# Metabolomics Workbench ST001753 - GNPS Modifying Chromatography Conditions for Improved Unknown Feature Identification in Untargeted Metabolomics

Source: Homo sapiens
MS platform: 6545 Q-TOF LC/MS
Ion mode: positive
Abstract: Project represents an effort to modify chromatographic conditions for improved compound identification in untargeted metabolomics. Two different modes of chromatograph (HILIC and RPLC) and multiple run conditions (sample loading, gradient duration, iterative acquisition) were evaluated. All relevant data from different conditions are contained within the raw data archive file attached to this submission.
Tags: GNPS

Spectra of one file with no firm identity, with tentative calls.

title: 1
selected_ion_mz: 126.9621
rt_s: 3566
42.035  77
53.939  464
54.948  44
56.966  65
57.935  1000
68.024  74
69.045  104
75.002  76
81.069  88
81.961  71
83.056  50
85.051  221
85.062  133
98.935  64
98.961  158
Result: Likely inorganic or metal-containing ion.

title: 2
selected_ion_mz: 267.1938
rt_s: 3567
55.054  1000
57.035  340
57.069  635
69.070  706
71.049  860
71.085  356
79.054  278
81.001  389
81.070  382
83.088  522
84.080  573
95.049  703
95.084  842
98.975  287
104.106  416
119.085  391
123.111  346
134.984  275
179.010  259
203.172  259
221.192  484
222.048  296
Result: Fragments with one fitting formula: 119.085 C9H11+, 104.106 C5H14NO+, 79.054 C6H7+, 71.085 C5H11+, 69.070 C5H9+, 57.069 C4H9+, 55.054 C4H7+. Possible markers: 104.106 (choline).

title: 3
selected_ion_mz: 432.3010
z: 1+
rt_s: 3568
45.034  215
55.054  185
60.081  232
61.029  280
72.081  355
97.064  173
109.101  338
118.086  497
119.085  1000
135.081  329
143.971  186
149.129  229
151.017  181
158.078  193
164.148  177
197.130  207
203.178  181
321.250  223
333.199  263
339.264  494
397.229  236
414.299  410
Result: Fragments with one fitting formula: 119.085 C9H11+, 118.086 C5H12NO2+, 109.101 C8H13+, 72.081 C4H10N+, 61.029 C2H5O2+, 60.081 C3H10N+, 55.054 C4H7+, 45.034 C2H5O+.
